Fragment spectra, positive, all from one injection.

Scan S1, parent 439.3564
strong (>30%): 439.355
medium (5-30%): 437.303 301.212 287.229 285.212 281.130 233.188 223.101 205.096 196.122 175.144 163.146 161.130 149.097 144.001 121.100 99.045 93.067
Composition C30H47O2+; not identified further. A better scan would help confirm this. RT 8.0 min.

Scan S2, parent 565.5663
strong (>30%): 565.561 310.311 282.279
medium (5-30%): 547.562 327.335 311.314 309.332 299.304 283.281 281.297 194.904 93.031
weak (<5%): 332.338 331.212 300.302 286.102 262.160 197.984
Composition C36H73N2O2+; not identified further. A better scan would help confirm this. RT 8.1 min.

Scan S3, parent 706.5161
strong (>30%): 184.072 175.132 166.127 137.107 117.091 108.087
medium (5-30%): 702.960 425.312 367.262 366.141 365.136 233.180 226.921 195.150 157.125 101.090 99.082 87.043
Low-mass fragments fit 137.107 C8H13N2+, 117.091 C6H13O2+. No confident formula. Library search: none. RT 8.1 min.

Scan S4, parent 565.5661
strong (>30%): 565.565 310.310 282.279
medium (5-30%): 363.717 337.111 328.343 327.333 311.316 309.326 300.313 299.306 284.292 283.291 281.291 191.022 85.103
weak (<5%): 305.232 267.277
[M+H]+ of C36H72N2O2; probably N-[2-(hexadecanoylamino)ethyl]octadecanamide, CCCCCCCCCCCCCCCCCC(=O)NCCNC(=O)CCCCCCCCCCCCCCC or a near isomer. Likely class: Fatty Acyls. A better scan would help confirm this. Estimated probability 0.74. RT 8.1 min.
Fragment ions: 282.279 C18H36NO+; 309.326 C20H41N2+; 310.310 C20H40NO+; 565.565 precursor
Structure candidates for C36H72N2O2 [M+H]+, most likely first: N-[2-(hexadecanoylamino)ethyl]octadecanamide, CCCCCCCCCCCCCCCCCC(=O)NCCNC(=O)CCCCCCCCCCCCCCC 0.74; not listed 0.26

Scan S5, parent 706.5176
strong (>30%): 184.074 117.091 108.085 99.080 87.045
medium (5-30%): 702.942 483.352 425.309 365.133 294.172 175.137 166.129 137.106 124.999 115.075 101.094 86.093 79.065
Low-mass fragments fit 117.091 C6H13O2+, 99.080 C6H11O+. No confident formula. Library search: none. RT 8.1 min.

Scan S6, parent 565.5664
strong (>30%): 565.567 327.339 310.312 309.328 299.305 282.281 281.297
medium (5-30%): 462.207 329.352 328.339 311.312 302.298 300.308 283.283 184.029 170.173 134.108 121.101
Composition C36H73N2O2+; not identified further. A better scan would help confirm this. RT 8.1 min.

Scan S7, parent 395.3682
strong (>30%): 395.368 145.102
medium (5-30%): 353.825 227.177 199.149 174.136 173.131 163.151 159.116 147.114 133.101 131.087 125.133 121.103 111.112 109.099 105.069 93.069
Tentative composition C29H47+. A better scan would help confirm this. RT 8.1 min.

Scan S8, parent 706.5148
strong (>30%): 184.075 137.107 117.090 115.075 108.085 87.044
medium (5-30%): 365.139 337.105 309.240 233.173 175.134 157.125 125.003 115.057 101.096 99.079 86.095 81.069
Low-mass fragments fit 137.107 C8H13N2+, 115.075 C6H11O2+, 101.096 C6H13O+, 87.044 C4H7O2+, 81.069 C6H9+. No confident formula. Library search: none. RT 8.1 min.

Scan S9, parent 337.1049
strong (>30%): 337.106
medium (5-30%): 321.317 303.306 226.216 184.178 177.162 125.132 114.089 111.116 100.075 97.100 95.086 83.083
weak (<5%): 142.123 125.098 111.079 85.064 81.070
Tentative composition C18H18NaO5+. A better scan would help confirm this. RT 8.1 min.

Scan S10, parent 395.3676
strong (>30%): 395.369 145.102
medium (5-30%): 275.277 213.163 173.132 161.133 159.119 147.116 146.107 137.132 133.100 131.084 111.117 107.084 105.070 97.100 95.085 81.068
C29H47+; most likely C29H50O2 as [M+H-2H2O]+. No structure assigned. Likely class: Steroids and steroid derivatives. Estimated probability 0.82. RT 8.2 min.
Fragment ions: 95.085 C7H11+; 97.100 C7H13+; 105.070 C8H9+; 111.117 C8H15+; 137.132 C10H17+; 145.102 C11H13+; 147.116 C11H15+; 161.133 C12H17+; 173.132 C13H17+; 213.163 C16H21+; 395.369 precursor

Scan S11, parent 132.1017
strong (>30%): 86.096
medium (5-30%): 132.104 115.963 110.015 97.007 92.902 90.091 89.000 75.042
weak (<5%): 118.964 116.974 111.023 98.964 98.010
[M+H]+ of C6H13NO2; a weak lead is Leucine, CC(C)CC(N)C(=O)O or something close to it. Likely class: Carboxylic acids and derivatives. Estimated probability 0.50. RT 8.2 min.
Fragment ions: 86.096 C5H12N+ (CH2O2 lost); 90.091 C4H12NO+ (C2H2O lost)
Structure candidates for C6H13NO2 [M+H]+, most likely first: Leucine, CC(C)CC(N)C(=O)O 0.50; Isoleucine, CCC(C)C(N)C(=O)O 0.07; not listed 0.43

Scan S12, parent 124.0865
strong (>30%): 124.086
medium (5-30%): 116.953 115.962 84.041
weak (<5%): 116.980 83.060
Composition C6H10N3+; not identified further. A better scan would help confirm this. RT 8.2 min.

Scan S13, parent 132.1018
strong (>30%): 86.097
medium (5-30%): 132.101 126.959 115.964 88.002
C6H14NO2+; most likely C6H13NO2 as [M+H]+. No structure assigned. Estimated probability 0.90. RT 8.3 min.
Fragment ions: 86.097 C5H12N+ (CH2O2 lost); 132.101 precursor
Structure candidates for C6H13NO2 [M+H]+, most likely first: Isoleucine, CCC(C)C(N)C(=O)O 0.30; Leucine, CC(C)CC(N)C(=O)O 0.04; not listed 0.66

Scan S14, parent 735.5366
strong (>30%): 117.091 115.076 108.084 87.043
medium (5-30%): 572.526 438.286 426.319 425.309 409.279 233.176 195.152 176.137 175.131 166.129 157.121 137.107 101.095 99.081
Low-mass fragments fit 117.091 C6H13O2+. No confident formula. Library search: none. RT 8.3 min.

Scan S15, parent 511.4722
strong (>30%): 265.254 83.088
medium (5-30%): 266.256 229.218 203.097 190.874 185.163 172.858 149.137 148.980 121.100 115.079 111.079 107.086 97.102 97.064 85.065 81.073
Composition C32H63O4+; not identified further. Some main peaks are unassigned, so the spectrum may be mixed. RT 8.3 min.

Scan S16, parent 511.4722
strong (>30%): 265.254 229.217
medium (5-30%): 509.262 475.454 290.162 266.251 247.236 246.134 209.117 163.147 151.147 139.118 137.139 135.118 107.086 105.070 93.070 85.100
Tentative composition C32H63O4+. RT 8.3 min.

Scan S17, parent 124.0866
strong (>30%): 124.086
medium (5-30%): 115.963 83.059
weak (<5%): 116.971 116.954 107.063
Composition C6H10N3+; not identified further. A better scan would help confirm this. RT 8.4 min.

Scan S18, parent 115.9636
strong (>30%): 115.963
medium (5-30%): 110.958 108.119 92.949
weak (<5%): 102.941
Reads as inorganic or metal-containing ion. Estimated probability 0.65. RT 8.4 min.

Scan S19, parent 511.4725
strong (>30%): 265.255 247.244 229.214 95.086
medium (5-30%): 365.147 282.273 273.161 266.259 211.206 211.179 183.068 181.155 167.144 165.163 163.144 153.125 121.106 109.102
Composition C32H63O4+; not identified further. RT 8.4 min.

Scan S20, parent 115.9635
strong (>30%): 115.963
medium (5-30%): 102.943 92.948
Reads as inorganic or metal-containing ion. A better scan would help confirm this. Estimated probability 0.78. RT 8.4 min.

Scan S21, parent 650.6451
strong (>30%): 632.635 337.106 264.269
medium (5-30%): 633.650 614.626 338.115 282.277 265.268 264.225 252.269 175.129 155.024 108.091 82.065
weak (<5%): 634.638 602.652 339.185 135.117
C42H84NO3+; most likely C42H83NO3 as [M+H]+. No structure assigned. A better scan would help confirm this. Estimated probability 0.75. RT 8.4 min.
Fragment ions: 82.065 C5H8N+; 135.117 C10H15+; 264.269 C18H34N+; 632.635 C42H82NO2+ (H2O lost)

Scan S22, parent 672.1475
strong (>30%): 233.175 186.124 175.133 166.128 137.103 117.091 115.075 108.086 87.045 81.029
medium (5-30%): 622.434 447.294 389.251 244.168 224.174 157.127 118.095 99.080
Low-mass fragments fit 117.091 C6H13O2+, 115.075 C6H11O2+, 99.080 C6H11O+. No confident formula. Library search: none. RT 8.4 min.

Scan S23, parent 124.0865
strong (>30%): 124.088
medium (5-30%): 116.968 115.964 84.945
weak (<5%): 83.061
Composition C6H10N3+; not identified further. A better scan would help confirm this. RT 8.4 min.

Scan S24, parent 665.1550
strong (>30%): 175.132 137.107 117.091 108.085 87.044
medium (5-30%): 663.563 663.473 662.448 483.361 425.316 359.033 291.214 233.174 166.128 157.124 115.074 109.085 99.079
Low-mass fragments fit 117.091 C6H13O2+, 87.044 C4H7O2+. No confident formula. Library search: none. RT 8.4 min.

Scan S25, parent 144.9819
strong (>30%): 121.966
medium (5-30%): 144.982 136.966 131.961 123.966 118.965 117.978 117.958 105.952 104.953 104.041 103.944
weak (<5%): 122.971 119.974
Reads as inorganic or metal-containing ion. Estimated probability 0.80. RT 8.4 min.

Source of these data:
Source: Homo sapiens
Instrument: maXis
Material: stool
Extract: ethanol extraction
Recent antibiotic use: <1 month
Data set: CMI - UVA Fecal Metabolomics 10.11.2018
